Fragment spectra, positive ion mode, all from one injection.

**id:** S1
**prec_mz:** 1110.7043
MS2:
158.9657:18%
211.1345:7% C12H19O3+
226.9543:47%
276.9406:6%
279.1660:7%
283.0186:71% C6H13NaO9P+
284.0080:8%
365.1077:6%
430.9090:11%
436.7634:7%
436.8568:10%
445.0722:100%
446.0754:23%
464.2509:6%
498.9031:9%
566.8911:6%
617.6449:6%
634.8629:6%
641.3525:7%
682.6166:8% C43H81NNaO3+
688.6083:28% C40H82NO7+
908.6946:7%
948.6568:17%
949.5493:8%
949.6343:6%
949.6876:8%
950.6310:6%
1110.7030:19% C54H106NNaO18P+ precursor
Best ion formula, uncertain: C54H106NNaO18P+. This ion alone may not settle the call. Estimated probability 0.72. RT = 12.3 min

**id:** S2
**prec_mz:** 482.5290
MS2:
97.1016:5% C7H13+
100.1146:4%
107.9657:5%
194.0844:4%
195.0661:4%
198.2255:4%
217.0525:4%
225.0536:4%
228.2258:4%
268.2989:5%
272.2872:4%
282.3152:9% C19H40N+
284.3324:12% C19H42N+ (C13H26O lost)
285.3326:6%
310.3407:17%
311.3504:4%
312.3585:4%
328.3564:100% C21H46NO+ (C11H22 lost)
329.3084:5%
329.3568:26%
338.3733:14%
339.3774:5%
347.0581:5%
350.8175:4%
356.3890:31% C23H50NO+ (C9H18 lost)
357.3998:9%
394.2275:4%
480.5018:6%
Ion formula C32H68NO+; adduct and structure open. This scan alone may not settle the call. Estimated probability 0.93. RT = 11.9 min

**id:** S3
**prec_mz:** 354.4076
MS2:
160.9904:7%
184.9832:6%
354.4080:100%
Best ion formula, uncertain: C24H52N+. This scan alone may not settle the call. RT = 11.9 min

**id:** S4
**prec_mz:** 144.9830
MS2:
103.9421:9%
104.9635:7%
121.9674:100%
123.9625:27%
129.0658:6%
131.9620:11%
Likely inorganic or metal-containing ion. Estimated probability 0.80. RT = 12.2 min

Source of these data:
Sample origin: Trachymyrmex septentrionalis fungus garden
Mass spectrometer: maXis
This injection: material: fungus garden; method: C18 reversed phase, ESI positive, maXis Q-TOF; extract: dichloromethane:methanol 2:1
Data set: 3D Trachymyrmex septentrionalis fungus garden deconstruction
